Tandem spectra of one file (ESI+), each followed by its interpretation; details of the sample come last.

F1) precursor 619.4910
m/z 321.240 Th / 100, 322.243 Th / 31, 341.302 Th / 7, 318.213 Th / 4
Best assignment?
Best ion formula, uncertain: C36H68NaO6+. Estimated probability 0.82. Elutes at 6.5 min.
Annotated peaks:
m/z 341.302 C21H41O3+

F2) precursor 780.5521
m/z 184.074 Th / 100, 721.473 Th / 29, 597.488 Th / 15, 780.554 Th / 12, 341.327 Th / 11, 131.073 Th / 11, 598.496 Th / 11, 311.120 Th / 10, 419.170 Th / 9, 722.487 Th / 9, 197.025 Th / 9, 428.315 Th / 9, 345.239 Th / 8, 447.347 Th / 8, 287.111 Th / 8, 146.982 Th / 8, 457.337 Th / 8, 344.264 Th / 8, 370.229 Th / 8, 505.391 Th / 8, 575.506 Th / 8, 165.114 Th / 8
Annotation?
Likely formula C44H78NO8P ([M+H]+, ion C44H79NO8P+). Likely class: Glycerophospholipids. Estimated probability 0.75. Elutes at 6.9 min.
Annotated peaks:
m/z 131.073 C9H9N+•
m/z 184.074 C5H15NO4P+
m/z 447.347 C28H47O4+
m/z 505.391 C31H53O5+
m/z 780.554 C44H79NO8P+ precursor

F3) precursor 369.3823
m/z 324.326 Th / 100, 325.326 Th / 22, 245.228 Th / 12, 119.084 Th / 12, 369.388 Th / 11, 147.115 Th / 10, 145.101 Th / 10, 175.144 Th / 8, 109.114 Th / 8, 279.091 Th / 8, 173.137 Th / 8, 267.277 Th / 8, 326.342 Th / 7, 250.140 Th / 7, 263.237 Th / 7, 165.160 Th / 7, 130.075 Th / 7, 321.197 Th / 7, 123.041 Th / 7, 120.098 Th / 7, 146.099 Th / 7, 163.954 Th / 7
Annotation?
Best ion formula, uncertain: C23H49N2O+. This scan alone may not settle the call. Estimated probability 0.81. Elutes at 7.1 min.
Candidates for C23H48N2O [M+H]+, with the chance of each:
Stearamidopropyl dimethylamine, CCCCCCCCCCCCCCCCCC(=O)NCCCN(C)C (0.22)
N-[3-(dimethylamino)propyl]-16-methylheptadecanamide, CC(C)CCCCCCCCCCCCCCC(=O)NCCCN(C)C (0.12)
N-[1-(dimethylamino)propan-2-yl]octadecanamide, CCCCCCCCCCCCCCCCCC(=O)NC(C)CN(C)C (0.04)
other (0.62)
Annotated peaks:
m/z 267.277 C17H35N2+
m/z 324.326 C21H42NO+ loss of C2H7N
m/z 326.342 C21H44NO+ loss of C2H5N
m/z 369.388 C23H49N2O+ precursor

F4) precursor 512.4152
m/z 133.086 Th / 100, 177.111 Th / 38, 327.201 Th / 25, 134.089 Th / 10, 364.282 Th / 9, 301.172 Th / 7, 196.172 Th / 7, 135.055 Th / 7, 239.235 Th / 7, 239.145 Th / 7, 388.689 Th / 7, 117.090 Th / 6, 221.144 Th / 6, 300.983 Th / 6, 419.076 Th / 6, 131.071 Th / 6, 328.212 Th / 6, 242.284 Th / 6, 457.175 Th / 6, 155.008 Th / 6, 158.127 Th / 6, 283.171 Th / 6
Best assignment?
Likely formula C26H54O8 ([M+NH4]+, ion C26H58NO8+). Estimated probability 0.75. Elutes at 6.8 min.
Candidates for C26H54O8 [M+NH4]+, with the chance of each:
Dodecylheptaglycol, CCCCCCCCCCCCOCCOCCOCCOCCOCCOCCOCCO (0.38)
other (0.62)
Annotated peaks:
m/z 117.090 C6H13O2+
m/z 131.071 C6H11O3+
m/z 133.086 C6H13O3+
m/z 177.111 C8H17O4+
m/z 239.235 C16H31O+
m/z 242.284 C16H36N+
m/z 327.201 C14H31O8+

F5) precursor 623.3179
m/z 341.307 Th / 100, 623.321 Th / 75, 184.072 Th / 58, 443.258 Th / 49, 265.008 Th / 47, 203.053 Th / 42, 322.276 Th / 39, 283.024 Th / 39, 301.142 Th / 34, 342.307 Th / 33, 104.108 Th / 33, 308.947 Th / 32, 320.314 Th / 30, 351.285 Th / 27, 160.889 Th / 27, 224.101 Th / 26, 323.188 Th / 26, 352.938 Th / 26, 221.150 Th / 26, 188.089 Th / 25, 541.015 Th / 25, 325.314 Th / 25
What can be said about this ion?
Fragments with one fitting formula: 104.108 C5H14NO+. Often a marker: 104.108 (choline); isomers are possible. Elutes at 6.4 min.

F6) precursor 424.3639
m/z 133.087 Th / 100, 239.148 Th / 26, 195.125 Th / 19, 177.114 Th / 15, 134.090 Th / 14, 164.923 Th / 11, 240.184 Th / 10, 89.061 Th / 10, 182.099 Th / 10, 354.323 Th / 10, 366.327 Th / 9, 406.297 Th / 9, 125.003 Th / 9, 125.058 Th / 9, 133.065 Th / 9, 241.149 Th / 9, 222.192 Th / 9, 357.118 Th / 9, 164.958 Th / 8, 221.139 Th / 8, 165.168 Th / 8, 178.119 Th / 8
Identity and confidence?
[M+NH4]+ of C22H46O6; probably Laureth-5, CCCCCCCCCCCCOCCOCCOCCOCCOCCO or a near isomer. Estimated probability 0.75. Elutes at 6.8 min.
Candidates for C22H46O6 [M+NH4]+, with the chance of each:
Laureth-5, CCCCCCCCCCCCOCCOCCOCCOCCOCCO (0.43)
CCCCCCCCOCCOCCOCCOCCOCCOCCCC (0.03)
other (0.54)
Annotated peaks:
m/z 133.065 C9H9O+
m/z 239.148 C10H23O6+

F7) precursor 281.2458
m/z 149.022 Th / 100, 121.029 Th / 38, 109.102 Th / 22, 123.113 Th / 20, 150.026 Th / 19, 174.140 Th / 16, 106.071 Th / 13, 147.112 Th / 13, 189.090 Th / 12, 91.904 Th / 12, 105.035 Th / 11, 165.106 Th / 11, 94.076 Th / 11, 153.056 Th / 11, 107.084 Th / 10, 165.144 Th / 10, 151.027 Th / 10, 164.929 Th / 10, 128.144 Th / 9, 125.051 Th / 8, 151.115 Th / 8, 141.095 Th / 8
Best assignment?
Best ion formula, uncertain: C18H33O2+. This scan alone may not settle the call. Some main peaks are unassigned, so the spectrum may be mixed. Elutes at 7.2 min.

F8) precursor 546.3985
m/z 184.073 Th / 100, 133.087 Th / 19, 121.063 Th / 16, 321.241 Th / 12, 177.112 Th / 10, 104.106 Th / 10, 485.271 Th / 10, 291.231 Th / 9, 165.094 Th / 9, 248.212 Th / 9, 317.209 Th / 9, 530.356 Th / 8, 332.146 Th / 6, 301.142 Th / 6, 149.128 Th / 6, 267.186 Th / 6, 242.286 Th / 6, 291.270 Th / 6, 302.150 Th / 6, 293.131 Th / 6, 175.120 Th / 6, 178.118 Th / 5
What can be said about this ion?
Fragments with one fitting formula: 149.128 C6H17N2O2+, 104.106 C5H14NO+. Elutes at 6.6 min.

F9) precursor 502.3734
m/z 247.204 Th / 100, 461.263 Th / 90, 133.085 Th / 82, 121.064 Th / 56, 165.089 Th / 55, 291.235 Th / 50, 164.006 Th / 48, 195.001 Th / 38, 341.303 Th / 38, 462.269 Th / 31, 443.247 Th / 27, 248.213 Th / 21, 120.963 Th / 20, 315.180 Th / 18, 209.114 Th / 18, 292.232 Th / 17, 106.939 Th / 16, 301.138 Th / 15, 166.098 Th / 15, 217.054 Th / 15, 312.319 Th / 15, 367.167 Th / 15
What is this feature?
Best ion formula, uncertain: C27H52NO7+. Some main peaks are unassigned, so the spectrum may be mixed. Elutes at 6.7 min.

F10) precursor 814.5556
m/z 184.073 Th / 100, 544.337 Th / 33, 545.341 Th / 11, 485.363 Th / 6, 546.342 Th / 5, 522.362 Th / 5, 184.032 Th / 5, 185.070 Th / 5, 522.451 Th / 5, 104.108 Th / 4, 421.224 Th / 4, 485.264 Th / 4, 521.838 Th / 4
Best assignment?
Best ion formula, uncertain: C44H81NO10P+. Estimated probability 0.58. Elutes at 6.4 min.
Annotated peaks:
m/z 184.073 C5H15NO4P+
m/z 485.264 C25H42O7P+
m/z 485.363 C31H49O4+
m/z 522.451 C32H60NO4+
m/z 544.337 C28H51NO7P+

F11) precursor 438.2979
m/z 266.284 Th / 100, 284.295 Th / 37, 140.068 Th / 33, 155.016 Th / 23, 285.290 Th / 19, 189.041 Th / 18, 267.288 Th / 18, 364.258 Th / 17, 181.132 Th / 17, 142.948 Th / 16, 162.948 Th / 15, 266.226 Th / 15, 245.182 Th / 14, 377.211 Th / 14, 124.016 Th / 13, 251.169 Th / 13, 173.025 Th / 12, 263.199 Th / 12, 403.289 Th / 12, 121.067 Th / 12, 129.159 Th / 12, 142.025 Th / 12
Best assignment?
Best ion formula, uncertain: C21H45NO6P+. Elutes at 6.4 min.

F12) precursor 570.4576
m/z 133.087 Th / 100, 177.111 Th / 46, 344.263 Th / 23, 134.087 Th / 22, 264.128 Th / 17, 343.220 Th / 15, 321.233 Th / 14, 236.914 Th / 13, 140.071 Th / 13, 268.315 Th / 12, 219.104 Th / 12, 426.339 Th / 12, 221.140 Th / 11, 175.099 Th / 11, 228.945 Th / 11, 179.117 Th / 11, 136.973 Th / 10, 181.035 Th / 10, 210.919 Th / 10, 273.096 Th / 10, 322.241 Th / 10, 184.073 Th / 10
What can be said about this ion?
Best ion formula, uncertain: C29H64NO9+. Elutes at 6.9 min.

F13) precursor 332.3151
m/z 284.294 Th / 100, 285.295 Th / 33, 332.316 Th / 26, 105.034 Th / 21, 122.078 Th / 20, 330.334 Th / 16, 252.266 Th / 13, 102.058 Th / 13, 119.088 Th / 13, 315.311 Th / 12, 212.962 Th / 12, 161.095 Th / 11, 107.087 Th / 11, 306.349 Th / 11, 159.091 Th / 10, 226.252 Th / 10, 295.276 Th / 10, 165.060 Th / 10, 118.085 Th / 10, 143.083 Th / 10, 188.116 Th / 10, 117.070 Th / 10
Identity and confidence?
Best ion formula, uncertain: C19H42NO3+. This scan alone may not settle the call. Elutes at 6.4 min.

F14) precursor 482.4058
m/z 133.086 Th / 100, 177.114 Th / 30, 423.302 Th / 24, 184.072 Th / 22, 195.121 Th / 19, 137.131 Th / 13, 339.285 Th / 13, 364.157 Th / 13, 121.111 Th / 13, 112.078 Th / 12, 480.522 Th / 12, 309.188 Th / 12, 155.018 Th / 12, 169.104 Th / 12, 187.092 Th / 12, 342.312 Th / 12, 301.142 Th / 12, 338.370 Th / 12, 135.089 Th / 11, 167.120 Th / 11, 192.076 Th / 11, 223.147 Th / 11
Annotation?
Fragments with one fitting formula: 133.086 C6H13O3+. Often a marker: 133.086 (polyethylene glycol unit); isomers are possible. Ranked ion formulas (unconfirmed): C29H53N3NaO+ (28% of fragment height). Elutes at 7.1 min.

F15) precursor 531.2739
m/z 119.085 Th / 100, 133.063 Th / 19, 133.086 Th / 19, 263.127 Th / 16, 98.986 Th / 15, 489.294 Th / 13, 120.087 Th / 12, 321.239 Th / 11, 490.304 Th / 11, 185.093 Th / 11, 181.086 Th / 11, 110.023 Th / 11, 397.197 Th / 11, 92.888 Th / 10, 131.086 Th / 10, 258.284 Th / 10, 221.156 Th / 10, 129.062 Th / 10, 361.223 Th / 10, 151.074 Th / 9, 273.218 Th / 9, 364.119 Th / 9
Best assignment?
Best ion formula, uncertain: C33H39O6+. Estimated probability 0.58. Elutes at 7.5 min.
Annotated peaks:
m/z 119.085 C9H11+
m/z 131.086 C10H11+
m/z 181.086 C10H13O3+
m/z 263.127 C15H19O4+
m/z 397.197 C31H25+

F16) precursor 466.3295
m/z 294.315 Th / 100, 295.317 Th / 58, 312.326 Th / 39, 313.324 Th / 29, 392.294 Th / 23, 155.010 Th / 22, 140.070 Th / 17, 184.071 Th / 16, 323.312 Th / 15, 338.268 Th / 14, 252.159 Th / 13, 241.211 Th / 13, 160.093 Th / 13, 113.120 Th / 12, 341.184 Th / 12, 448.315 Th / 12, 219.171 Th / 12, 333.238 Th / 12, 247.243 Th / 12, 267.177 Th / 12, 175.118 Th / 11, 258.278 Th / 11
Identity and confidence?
A weak lead: LPE O-18:1, C23H48NO6P, [M+H]+. Elutes at 7.0 min.

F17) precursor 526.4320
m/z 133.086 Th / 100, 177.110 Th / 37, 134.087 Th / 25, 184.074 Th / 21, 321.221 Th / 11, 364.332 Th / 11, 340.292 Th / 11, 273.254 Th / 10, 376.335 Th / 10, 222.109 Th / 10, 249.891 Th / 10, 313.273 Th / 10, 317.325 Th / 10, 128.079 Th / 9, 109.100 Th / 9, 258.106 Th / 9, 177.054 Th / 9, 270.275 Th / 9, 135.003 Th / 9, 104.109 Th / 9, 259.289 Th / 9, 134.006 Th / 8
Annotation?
Likely formula C27H56O8 ([M+NH4]+, ion C27H60NO8+). Likely class: Organooxygen compounds. This scan alone may not settle the call. Estimated probability 0.89. Elutes at 7.1 min.
Candidates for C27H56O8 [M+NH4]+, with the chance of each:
CCCCCCCCCCCCCOCCOCCOCCOCCOCCOCCOCCO (0.14)
CCCCCCCCCCCC(C)OCCOCCOCCOCCOCCOCCOCCO (in silico) (0.08)
other (0.78)

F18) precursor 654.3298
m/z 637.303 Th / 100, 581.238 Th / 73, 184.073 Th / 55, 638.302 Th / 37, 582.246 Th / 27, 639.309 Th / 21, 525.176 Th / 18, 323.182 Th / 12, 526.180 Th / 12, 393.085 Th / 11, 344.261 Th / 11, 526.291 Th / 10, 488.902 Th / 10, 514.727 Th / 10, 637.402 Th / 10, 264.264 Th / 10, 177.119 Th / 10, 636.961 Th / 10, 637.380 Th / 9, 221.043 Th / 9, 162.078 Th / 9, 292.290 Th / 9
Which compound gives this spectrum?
Precursor loses NH3 to 637.303. Ranked ion formulas (unconfirmed): C40H45N3NaO4+ (67% of fragment height). Elutes at 7.1 min.

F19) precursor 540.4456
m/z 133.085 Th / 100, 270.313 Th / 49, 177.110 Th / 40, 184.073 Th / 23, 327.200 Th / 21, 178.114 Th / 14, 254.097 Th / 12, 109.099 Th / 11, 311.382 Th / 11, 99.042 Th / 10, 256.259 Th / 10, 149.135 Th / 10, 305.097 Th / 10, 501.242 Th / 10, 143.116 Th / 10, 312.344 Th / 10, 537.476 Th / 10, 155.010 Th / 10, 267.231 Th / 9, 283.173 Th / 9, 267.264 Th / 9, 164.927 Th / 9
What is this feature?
Best ion formula, uncertain: C28H62NO8+. This scan alone may not settle the call. Elutes at 7.1 min.

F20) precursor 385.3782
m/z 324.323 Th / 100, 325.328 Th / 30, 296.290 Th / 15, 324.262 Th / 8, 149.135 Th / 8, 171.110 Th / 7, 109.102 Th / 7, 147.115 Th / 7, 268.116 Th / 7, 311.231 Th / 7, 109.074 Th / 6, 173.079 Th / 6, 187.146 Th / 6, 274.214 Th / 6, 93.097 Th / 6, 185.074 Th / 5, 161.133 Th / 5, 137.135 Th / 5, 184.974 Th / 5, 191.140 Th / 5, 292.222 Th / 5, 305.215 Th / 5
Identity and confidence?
Best ion formula, uncertain: C23H49N2O2+. Elutes at 7.2 min.

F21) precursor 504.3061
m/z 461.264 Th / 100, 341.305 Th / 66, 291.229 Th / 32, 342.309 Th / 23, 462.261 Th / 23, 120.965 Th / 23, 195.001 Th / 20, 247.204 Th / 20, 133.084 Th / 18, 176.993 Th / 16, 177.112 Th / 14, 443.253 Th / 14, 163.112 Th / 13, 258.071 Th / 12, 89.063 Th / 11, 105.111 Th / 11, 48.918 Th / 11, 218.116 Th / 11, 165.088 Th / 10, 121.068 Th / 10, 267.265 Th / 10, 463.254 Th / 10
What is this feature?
Likely the lipid LPE 18:0 (C23H48NO7P, [M+Na]+). Estimated probability 0.77. Elutes at 6.6 min.
Annotated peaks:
m/z 163.112 C11H15O+
m/z 165.088 C8H14NaO2+
m/z 176.993 C3H7NaO5P+
m/z 177.112 C8H17O4+
m/z 291.229 C17H32NaO2+
m/z 341.305 C21H41O3+
m/z 443.253 C21H41NaO6P+ loss of C2H7NO
m/z 461.264 C21H43NaO7P+ loss of C2H5N
m/z 462.261 C20H42NNaO7P+ loss of C3H6

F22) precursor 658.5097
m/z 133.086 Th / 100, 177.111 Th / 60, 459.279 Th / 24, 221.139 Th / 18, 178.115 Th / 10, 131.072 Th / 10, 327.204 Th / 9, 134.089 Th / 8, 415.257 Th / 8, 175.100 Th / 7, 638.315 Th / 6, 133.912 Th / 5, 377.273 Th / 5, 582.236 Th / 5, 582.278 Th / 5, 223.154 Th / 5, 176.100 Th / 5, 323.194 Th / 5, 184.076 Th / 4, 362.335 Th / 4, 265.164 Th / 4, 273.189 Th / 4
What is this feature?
Likely formula C33H68O11 ([M+NH4]+, ion C33H72NO11+). Estimated probability 0.75. Elutes at 7.0 min.
Candidates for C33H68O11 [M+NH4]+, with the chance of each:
C13-Alcohol-10-ethoxylate, CCCCCCCCCCCCCOCCOCCOCCOCCOCCOCCOCCOCCOCCOCCO (0.29)
CC(C)CCCCCCCCCCOCCOCCOCCOCCOCCOCCOCCOCCOCCOCCO (0.03)
other (0.68)
Annotated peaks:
m/z 133.086 C6H13O3+
m/z 177.111 C8H17O4+
m/z 184.076 C12H10NO+
m/z 221.139 C10H21O5+
m/z 223.154 C10H23O5+
m/z 265.164 C12H25O6+
m/z 459.279 C20H43O11+

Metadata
Organism listed for the study: Pseudomonas aeruginosa group
MS platform: maXis
Material: sputum culture in artificial CF medium
Setting: pH 7.5
Project: WinCF pH Experiments
MassIVE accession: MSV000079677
